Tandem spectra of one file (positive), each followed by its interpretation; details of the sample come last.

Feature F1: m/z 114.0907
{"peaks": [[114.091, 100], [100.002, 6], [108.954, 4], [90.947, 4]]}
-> Tentative composition C6H12NO+. Retention 0.9 min.

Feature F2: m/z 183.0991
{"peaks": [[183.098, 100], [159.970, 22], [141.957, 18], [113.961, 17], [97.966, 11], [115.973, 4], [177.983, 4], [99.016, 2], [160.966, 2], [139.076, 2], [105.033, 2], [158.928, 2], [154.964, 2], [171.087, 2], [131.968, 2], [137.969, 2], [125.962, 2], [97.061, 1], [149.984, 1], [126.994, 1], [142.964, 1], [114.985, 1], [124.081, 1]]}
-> Likely inorganic or metal-containing ion. (p = 0.80). Retention 0.8 min.

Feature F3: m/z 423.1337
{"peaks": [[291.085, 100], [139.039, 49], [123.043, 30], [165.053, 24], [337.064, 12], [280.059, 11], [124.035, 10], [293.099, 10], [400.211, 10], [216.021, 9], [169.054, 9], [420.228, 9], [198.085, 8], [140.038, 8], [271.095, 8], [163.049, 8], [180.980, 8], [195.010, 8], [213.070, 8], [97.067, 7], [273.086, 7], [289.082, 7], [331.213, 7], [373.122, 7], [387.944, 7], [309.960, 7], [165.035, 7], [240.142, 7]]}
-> Low-mass fragments fit 139.039 C7H7O3+. Tentative formulas, best first: C18H23N4O6S+ (92% of fragment height). Retention 0.7 min.

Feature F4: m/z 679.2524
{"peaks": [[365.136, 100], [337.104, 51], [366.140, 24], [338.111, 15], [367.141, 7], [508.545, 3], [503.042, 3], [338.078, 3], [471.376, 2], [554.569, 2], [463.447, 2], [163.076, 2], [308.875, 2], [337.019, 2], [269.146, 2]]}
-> Tentative formulas, best first: C26H44N2NaO17+ (70% of fragment height). Retention 0.5 min.

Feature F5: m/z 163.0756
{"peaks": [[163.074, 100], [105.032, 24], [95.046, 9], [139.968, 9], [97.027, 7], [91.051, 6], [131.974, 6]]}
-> Tentative composition C10H11O2+. Retention 0.6 min.

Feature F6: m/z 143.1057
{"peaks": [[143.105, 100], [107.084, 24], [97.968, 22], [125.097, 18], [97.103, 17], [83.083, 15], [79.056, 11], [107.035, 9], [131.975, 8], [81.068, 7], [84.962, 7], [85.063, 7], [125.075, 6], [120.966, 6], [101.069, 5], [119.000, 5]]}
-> Ion formula C8H15O2+; adduct and structure open. A better scan would help confirm this. Retention 0.8 min.

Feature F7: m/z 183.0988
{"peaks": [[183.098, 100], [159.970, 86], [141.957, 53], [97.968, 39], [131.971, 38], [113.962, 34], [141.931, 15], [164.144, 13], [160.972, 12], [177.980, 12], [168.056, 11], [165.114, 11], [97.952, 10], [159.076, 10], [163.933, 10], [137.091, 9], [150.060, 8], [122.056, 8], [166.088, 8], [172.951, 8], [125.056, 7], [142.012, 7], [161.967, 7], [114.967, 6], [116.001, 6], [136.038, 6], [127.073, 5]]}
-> Likely inorganic or metal-containing ion. (p = 0.80). Retention 0.8 min.

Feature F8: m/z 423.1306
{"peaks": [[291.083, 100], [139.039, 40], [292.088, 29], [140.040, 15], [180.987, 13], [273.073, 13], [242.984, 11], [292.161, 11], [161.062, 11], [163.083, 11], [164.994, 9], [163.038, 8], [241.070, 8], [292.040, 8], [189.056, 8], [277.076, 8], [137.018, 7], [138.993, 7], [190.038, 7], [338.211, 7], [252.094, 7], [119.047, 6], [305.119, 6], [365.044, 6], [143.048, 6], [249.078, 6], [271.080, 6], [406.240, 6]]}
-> Tentative composition C20H23O10+. Some main peaks are unassigned, so the spectrum may be mixed. Retention 0.7 min.

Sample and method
Source: Homo sapiens
Instrument: maXis
Material: feces
Project: Danone fermentation study
Keywords: fecal, fermentation, fermented foods
Repository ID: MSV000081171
